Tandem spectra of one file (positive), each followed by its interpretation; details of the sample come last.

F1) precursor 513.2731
top, above 50% of base peak: 224.1070 [C15H14NO+]
high, 20-50%: 182.0963 [C13H12N+]
mid, 5-20%: 183.0815 [C13H11O+], 212.1077 [C14H14NO+], 225.1103, 226.1218 [C15H16NO+], 513.2740 [precursor]
low, below 5%: 211.0972, 213.1125, 227.1259, 256.1343, 284.1269
Interpretation: Tentative composition C32H37N2O4+. A better scan would help confirm this. Estimated probability 0.58. Retention time: 323 s.

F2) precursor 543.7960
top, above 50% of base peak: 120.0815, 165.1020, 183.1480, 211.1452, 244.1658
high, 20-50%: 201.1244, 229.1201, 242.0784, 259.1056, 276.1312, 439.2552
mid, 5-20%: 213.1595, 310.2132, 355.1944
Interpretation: Low-mass fragments fit 120.0815 C8H10N+. Formula: undetermined. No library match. Retention time: 189 s.

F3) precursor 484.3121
top, above 50% of base peak: 169.0972 [C8H13N2O2+], 282.1816 [C14H24N3O3+]
high, 20-50%: 183.1507, 203.1369, 211.1433 [C11H19N2O2+]
mid, 5-20%: 110.0715 [C5H8N3+], 141.1021 [C7H13N2O+], 157.1330 [C8H17N2O+], 196.1106, 212.1420, 254.1893 [C18H24N+], 283.1837, 371.2234, 484.3123 [precursor]
Interpretation: Tentative composition C23H42N5O6+. Estimated probability 0.55. Retention time: 188 s.
Chance of each structure for C23H41N5O6 [M+H]+: CCC(C)C(NC(=O)C(C)NC(=O)C1CCCN1)C(=O)NC(C(=O)NC(C)C(=O)O)C(C)CC (in silico) 12%; not listed 88%

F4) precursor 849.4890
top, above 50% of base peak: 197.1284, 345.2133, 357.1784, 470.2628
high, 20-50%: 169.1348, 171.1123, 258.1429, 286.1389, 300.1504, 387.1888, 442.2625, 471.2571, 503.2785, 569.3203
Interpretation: Formula: undetermined. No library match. Retention time: 278 s.

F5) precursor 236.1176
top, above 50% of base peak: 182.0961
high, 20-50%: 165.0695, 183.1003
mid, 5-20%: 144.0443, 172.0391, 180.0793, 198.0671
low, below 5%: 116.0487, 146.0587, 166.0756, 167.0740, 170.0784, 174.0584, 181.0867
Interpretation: Formula candidates: C15H14N3+ (34% of fragment height). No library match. Retention time: 255 s.

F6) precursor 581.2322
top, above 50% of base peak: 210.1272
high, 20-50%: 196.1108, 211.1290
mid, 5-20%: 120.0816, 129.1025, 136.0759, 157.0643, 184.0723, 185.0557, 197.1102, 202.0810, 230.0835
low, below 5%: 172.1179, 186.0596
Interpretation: Low-mass fragments fit 136.0759 C8H10NO+, 129.1025 C6H13N2O+, 120.0816 C8H10N+. Formula: undetermined. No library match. Retention time: 213 s.

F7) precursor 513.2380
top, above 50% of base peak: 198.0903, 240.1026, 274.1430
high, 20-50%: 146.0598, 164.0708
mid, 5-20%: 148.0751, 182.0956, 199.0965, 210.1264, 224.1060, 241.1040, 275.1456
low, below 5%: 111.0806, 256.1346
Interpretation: Formula candidates: C23H37N4O7S+ (97% of fragment height). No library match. Retention time: 347 s.

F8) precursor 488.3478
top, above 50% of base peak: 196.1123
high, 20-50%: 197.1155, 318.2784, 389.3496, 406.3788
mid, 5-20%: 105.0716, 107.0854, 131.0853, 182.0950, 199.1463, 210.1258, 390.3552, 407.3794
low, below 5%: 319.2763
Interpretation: Low-mass fragments fit 131.0853 C10H11+, 107.0854 C8H11+. Formula: undetermined. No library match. Retention time: 266 s.

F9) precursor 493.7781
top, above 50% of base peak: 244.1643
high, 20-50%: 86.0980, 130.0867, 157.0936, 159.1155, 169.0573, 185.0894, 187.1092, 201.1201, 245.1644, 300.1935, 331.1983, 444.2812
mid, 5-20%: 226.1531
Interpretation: Low-mass fragments fit 130.0867 C6H12NO2+. Formula: undetermined. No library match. Retention time: 182 s.

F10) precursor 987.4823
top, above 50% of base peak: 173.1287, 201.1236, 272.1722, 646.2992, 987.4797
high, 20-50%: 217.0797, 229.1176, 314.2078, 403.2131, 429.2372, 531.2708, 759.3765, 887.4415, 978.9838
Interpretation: Low-mass fragments fit 173.1287 C8H17N2O2+. Formula: undetermined. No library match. Retention time: 225 s.

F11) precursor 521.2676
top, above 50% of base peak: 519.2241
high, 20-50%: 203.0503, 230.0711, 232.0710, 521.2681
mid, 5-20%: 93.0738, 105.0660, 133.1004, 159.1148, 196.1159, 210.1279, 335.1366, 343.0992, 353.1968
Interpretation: Low-mass fragments fit 133.1004 C10H13+, 105.0660 C3H9N2O2+. Formula: undetermined. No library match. Retention time: 348 s.

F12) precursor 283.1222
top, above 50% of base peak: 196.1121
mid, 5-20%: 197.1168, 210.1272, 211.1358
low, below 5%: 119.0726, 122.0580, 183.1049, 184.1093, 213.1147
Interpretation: Formula candidates: C20H15N2+ (34% of fragment height); C12H19N4O2S+ (62% of fragment height). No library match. Retention time: 254 s.

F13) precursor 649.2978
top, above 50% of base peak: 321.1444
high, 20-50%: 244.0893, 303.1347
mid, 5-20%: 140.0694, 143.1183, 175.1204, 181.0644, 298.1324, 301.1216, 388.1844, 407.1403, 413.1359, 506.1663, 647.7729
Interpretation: Low-mass fragments fit 143.1183 C7H15N2O+. Formula: undetermined. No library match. Retention time: 202 s.

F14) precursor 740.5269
top, above 50% of base peak: 185.1271, 284.1972 [C14H26N3O3+], 397.2805
high, 20-50%: 213.1589, 227.1729, 285.1982, 298.2141, 326.2418 [C15H30N6O2+•], 510.3637
mid, 5-20%: 210.1272 [C15H16N+], 369.2842, 398.2818, 496.3454 [C20H46N7O7+], 609.4341
Interpretation: Ion C37H70N7O8+, likely [M+H]+ of C37H69N7O8; structure open. A better scan would help confirm this. Estimated probability 0.86. Retention time: 270 s.

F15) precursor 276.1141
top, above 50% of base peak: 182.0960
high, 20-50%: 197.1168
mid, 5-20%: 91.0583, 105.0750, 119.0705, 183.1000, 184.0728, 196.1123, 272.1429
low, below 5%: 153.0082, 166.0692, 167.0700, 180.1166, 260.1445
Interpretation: Formula candidates: C14H15FN3O2+ (53% of fragment height). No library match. Retention time: 245 s.

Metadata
Source: Mus musculus
Acquired on: impact
Study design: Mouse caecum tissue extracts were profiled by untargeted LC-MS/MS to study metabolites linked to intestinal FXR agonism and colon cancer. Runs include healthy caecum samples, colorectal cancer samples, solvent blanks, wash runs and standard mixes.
This injection: material: caecum tissue; method: C18 RP-UHPLC, Bruker Maxis Impact, positive ESI; health: healthy; extract: methanol-water (1:1)
Data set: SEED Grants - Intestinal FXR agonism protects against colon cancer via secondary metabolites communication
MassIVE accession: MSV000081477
